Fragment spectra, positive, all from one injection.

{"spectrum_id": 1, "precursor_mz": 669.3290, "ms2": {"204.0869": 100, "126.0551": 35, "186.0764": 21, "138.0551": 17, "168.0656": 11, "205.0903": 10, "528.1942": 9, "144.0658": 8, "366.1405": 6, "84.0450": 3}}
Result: Small ions: 168.0656 C8H10NO3+, 144.0658 C6H10NO3+, 138.0551 C7H8NO2+, 126.0551 C6H8NO2+. No formula scored well. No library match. RT = 6.9 min

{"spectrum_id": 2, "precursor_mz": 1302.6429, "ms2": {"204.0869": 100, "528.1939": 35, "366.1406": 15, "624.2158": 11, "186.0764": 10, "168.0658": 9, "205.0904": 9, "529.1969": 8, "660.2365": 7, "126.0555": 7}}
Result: Small ions: 168.0658 C8H10NO3+, 126.0555 C6H8NO2+. No formula scored well. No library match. RT = 6.9 min

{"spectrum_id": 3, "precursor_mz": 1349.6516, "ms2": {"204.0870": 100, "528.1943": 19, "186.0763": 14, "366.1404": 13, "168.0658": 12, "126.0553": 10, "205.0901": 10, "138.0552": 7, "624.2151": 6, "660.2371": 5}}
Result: Small ions: 168.0658 C8H10NO3+, 138.0552 C7H8NO2+, 126.0553 C6H8NO2+. No formula scored well. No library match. RT = 6.9 min

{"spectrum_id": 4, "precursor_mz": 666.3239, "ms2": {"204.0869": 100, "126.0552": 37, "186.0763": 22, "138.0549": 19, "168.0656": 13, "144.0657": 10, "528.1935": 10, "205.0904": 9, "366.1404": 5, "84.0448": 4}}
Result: Small ions: 144.0657 C6H10NO3+, 126.0552 C6H8NO2+. No formula scored well. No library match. RT = 6.9 min

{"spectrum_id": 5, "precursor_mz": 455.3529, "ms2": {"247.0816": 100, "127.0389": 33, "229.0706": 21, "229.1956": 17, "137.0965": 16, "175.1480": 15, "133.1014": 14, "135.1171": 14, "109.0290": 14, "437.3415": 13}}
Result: Tentative composition C30H47O3+. A better scan would help confirm this. Estimated probability 0.85. RT = 6.9 min.
Fragment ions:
- 109.0290 C6H5O2+
- 127.0389 C6H7O3+
- 133.1014 C10H13+
- 135.1171 C10H15+
- 137.0965 C9H13O+
- 175.1480 C13H19+
- 229.1956 C17H25+
- 437.3415 C30H45O2+ (loss of H2O)

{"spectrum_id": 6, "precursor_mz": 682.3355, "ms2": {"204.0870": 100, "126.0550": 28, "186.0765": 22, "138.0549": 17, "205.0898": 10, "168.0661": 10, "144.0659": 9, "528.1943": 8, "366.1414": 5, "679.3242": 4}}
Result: Small ions: 168.0661 C8H10NO3+, 144.0659 C6H10NO3+, 126.0550 C6H8NO2+. No formula scored well. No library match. RT = 6.9 min

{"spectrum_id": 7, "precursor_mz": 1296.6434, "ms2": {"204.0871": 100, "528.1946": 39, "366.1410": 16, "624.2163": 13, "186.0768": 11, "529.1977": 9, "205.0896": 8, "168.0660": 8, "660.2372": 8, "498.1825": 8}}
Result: Small ions: 168.0660 C8H10NO3+. No formula scored well. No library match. RT = 7.0 min

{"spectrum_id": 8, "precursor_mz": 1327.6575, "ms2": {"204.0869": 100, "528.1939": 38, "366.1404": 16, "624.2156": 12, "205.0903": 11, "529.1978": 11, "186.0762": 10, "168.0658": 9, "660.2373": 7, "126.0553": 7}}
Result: Small ions: 168.0658 C8H10NO3+, 126.0553 C6H8NO2+. No formula scored well. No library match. RT = 7.1 min

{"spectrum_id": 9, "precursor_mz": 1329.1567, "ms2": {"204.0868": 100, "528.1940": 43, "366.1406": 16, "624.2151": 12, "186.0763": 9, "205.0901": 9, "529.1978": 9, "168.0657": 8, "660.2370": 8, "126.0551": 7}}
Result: Small ions: 168.0657 C8H10NO3+, 126.0551 C6H8NO2+. No formula scored well. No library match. RT = 7.2 min

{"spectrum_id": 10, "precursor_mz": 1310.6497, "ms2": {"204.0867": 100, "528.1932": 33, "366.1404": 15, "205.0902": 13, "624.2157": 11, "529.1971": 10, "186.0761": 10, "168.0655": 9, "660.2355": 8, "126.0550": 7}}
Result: Small ions: 126.0550 C6H8NO2+. No formula scored well. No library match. RT = 7.2 min

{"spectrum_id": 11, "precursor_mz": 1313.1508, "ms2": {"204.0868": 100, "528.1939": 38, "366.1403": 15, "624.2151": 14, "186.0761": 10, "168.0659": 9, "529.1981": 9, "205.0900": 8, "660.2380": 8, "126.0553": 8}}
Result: Small ions: 168.0659 C8H10NO3+, 126.0553 C6H8NO2+. No formula scored well. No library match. RT = 7.2 min

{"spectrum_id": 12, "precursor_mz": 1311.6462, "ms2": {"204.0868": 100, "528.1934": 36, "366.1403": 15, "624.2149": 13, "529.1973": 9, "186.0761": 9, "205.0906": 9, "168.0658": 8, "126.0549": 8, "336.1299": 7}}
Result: Tentative composition C62H100N2NaO26+. This ion alone may not settle the call. Estimated probability 0.58. RT = 7.3 min.
Fragment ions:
- 126.0549 C6H8NO2+
- 168.0658 C8H10NO3+
- 186.0761 C8H12NO4+
- 204.0868 C8H14NO5+
- 336.1299 C13H22NO9+
- 366.1403 C14H24NO10+

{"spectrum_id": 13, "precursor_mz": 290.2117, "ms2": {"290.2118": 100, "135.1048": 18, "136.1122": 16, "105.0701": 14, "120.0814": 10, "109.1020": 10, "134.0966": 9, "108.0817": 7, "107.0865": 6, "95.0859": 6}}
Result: Tentative composition C18H28NO2+. Estimated probability 0.88. RT = 7.4 min.
Fragment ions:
- 95.0859 C7H11+ (loss of C11H17NO2)
- 105.0701 C8H9+ (loss of C10H19NO2)
- 107.0865 C8H11+ (loss of C10H17NO2)
- 108.0817 C7H10N+ (loss of C11H18O2)
- 109.1020 C8H13+ (loss of C10H15NO2)
- 120.0814 C8H10N+ (loss of C10H18O2)
- 134.0966 C9H12N+ (loss of C9H16O2)
- 135.1048 C9H13N+•
- 136.1122 C9H14N+ (loss of C9H14O2)
- 290.2118 C18H28NO2+ precursor

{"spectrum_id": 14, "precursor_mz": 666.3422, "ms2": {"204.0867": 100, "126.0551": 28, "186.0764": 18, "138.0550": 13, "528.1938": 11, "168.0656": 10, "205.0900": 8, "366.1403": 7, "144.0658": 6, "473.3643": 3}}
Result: Small ions: 144.0658 C6H10NO3+, 138.0550 C7H8NO2+, 126.0551 C6H8NO2+. No formula scored well. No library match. RT = 7.5 min

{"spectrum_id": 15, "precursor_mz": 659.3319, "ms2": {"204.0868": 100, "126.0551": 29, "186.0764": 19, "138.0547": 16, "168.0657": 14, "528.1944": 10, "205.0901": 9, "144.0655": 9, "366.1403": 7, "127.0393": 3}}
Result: Small ions: 168.0657 C8H10NO3+, 144.0655 C6H10NO3+, 126.0551 C6H8NO2+. No formula scored well. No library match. RT = 7.5 min

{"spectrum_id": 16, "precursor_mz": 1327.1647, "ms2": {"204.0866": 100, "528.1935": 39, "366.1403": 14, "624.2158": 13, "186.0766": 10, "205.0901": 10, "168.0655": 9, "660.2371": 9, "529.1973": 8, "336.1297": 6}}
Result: No formula scored well. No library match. RT = 7.5 min

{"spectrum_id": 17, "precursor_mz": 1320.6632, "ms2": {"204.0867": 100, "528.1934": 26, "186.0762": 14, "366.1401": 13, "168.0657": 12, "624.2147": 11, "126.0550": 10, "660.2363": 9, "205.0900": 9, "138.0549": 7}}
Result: Tentative composition C63H102NO28+. Estimated probability 0.70. RT = 7.5 min.
Fragment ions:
- 126.0550 C6H8NO2+
- 138.0549 C7H8NO2+
- 168.0657 C8H10NO3+
- 186.0762 C8H12NO4+
- 204.0867 C8H14NO5+
- 366.1401 C14H24NO10+

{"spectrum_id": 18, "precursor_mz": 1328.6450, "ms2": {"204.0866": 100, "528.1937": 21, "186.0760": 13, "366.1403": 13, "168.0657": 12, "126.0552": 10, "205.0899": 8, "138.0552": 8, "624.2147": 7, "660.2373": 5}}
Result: Small ions: 168.0657 C8H10NO3+, 138.0552 C7H8NO2+, 126.0552 C6H8NO2+. No formula scored well. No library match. RT = 7.5 min

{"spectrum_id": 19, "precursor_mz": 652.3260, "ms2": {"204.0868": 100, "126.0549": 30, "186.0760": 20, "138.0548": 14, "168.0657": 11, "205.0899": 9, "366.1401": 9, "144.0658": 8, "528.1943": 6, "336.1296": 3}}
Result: Small ions: 168.0657 C8H10NO3+, 144.0658 C6H10NO3+. No formula scored well. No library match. RT = 7.7 min

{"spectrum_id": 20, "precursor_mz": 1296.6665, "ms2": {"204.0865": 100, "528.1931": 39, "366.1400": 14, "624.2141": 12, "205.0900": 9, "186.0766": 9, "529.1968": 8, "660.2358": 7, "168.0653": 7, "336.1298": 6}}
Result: Tentative composition C60H102N3O27+. Estimated probability 0.58. RT = 8.1 min.
Fragment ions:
- 168.0653 C8H10NO3+
- 186.0766 C8H12NO4+
- 204.0865 C8H14NO5+
- 336.1298 C13H22NO9+
- 366.1400 C14H24NO10+
Ranked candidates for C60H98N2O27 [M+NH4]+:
- CC(=O)NC1C(COC2OC(CO)C(O)C(O)C2OC2OC(CO)C(O)C(O)C2O)OC(OC2C(OC3CCC4(C)C5=C(CCC4C3)C3CCC(C(C)CC(=O)CC(C)(C)O)C3(C)CC5)OCC(OC3OC(CO)C(O)C(O)C3NC(C)=O)C2O)C(O)C1O 20%
- not listed 80%

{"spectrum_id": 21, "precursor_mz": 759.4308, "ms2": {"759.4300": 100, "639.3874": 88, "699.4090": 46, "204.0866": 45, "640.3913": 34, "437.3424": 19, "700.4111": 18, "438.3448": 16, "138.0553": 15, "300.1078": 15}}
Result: Likely formula C40H64O12 ([M+Na]+, ion C40H64NaO12+). Estimated probability 0.74. RT = 8.2 min.
Fragment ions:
- 437.3424 C30H45O2+
- 438.3448 C28H47NaO2+•
- 759.4300 C40H64NaO12+ precursor

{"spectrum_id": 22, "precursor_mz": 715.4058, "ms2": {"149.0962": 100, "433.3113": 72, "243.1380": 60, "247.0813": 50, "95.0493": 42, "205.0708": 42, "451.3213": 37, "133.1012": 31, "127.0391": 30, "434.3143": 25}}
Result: Tentative composition C40H59O11+. Estimated probability 0.65. RT = 8.3 min.
Fragment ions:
- 95.0493 C6H7O+
- 127.0391 C6H7O3+
- 133.1012 C10H13+
- 149.0962 C10H13O+
- 205.0708 C8H13O6+
- 243.1380 C16H19O2+
- 247.0813 C10H15O7+
- 433.3113 C30H41O2+
- 451.3213 C30H43O3+

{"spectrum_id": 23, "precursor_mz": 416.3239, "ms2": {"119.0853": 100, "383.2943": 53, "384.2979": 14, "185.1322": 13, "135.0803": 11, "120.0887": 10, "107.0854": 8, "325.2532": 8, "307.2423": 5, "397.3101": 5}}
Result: Tentative composition C27H43O3+. The selected precursor is its M+1 isotope peak. Estimated probability 0.81. RT = 8.7 min

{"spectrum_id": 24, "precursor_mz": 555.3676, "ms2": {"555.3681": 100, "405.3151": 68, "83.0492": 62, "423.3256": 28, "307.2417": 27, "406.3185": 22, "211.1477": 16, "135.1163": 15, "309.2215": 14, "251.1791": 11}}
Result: Tentative composition C34H51O6+. Estimated probability 0.65. RT = 9.3 min.
Fragment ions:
- 83.0492 C5H7O+
- 135.1163 C10H15+
- 211.1477 C16H19+
- 251.1791 C19H23+
- 307.2417 C23H31+
- 309.2215 C22H29O+
- 405.3151 C29H41O+ (loss of C5H10O5)
- 423.3256 C29H43O2+ (loss of C5H8O4)
- 555.3681 C34H51O6+ precursor

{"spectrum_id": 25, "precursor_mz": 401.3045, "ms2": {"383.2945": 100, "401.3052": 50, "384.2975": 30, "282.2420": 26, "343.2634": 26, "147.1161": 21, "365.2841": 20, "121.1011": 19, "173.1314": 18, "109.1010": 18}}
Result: Likely formula C26H40O3 ([M+H]+, ion C26H41O3+). Estimated probability 0.78. RT = 9.4 min.
Fragment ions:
- 109.1010 C8H13+
- 121.1011 C9H13+
- 147.1161 C11H15+
- 173.1314 C13H17+
- 343.2634 C23H35O2+ (loss of C3H6O)
- 365.2841 C26H37O+ (loss of 2 H2O)
- 383.2945 C26H39O2+ (loss of H2O)
- 401.3052 C26H41O3+ precursor
Ranked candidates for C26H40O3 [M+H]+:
- Inecalcitol, CC(CC#CC(C)(C)O)C1CCC2C(=CC=C3CC(O)CC(O)C3)CCCC21C 18%
- CC1(C)C(O)CCC23CC24CCC2(C)C5CCC(C=O)OC5CC2(C)C4CCC13 7%
- CC(=O)C12CCCCC1CC1C3CC(C)C4(O)CC(=O)CCC4(C)C3CCC12C 3%
- not listed 72%

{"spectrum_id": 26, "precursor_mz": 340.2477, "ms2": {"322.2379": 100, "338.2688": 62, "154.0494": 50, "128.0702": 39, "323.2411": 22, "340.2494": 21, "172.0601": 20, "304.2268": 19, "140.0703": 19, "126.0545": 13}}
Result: Likely formula C19H33NO4 ([M+H]+, ion C19H34NO4+). Estimated probability 0.74. RT = 9.5 min.
Fragment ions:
- 126.0545 C6H8NO2+
- 128.0702 C6H10NO2+
- 140.0703 C7H10NO2+
- 154.0494 C7H8NO3+ (loss of C12H26O)
- 172.0601 C7H10NO4+ (loss of C12H24)
- 304.2268 C19H30NO2+ (loss of 2 H2O)
- 322.2379 C19H32NO3+ (loss of H2O)
- 340.2494 C19H34NO4+ precursor

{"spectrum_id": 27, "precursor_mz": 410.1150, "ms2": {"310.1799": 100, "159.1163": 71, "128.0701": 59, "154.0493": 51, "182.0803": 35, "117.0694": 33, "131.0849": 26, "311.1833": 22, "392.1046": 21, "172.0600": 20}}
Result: Neutral losses: H2O to 392.1046. Small ions: 159.1163 C12H15+, 131.0849 C10H11+, 117.0694 C9H9+. No formula scored well. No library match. RT = 9.6 min

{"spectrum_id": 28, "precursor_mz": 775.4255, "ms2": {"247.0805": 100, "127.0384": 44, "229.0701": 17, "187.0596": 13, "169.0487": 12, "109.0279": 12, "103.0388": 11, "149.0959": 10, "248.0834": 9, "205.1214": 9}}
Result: Likely formula C42H62O13 ([M+H]+, ion C42H63O13+). Estimated probability 0.75. RT = 9.9 min.
Fragment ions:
- 103.0388 C4H7O3+
- 109.0279 C6H5O2+
- 127.0384 C6H7O3+
- 149.0959 C10H13O+
- 169.0487 C8H9O4+
- 187.0596 C8H11O5+
- 205.1214 C13H17O2+
- 229.0701 C10H13O6+
- 247.0805 C10H15O7+

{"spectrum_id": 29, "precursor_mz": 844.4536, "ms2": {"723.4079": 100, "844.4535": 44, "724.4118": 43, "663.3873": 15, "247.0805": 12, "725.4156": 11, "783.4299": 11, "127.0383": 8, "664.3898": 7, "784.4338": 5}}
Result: Likely formula C44H68O14 ([M+Na]+, ion C44H68NaO14+). Likely class: Prenol lipids. The selected precursor is its M+1 isotope peak. Estimated probability 0.89. RT = 10.0 min

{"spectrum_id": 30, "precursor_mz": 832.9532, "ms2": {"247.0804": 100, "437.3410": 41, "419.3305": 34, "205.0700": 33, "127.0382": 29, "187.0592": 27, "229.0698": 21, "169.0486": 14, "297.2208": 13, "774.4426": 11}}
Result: No formula scored well. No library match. RT = 10.1 min

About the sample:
Sample origin: Melophlus (sponge)
Study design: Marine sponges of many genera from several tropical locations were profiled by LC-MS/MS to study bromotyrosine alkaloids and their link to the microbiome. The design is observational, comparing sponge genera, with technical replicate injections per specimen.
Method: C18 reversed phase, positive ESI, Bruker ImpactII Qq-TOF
Extract: dichloromethane-methanol (1:1)
Material: frozen sponge tissue
Setting: Guam
Study: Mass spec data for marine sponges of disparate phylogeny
Keywords: Marine sponge, Natural products
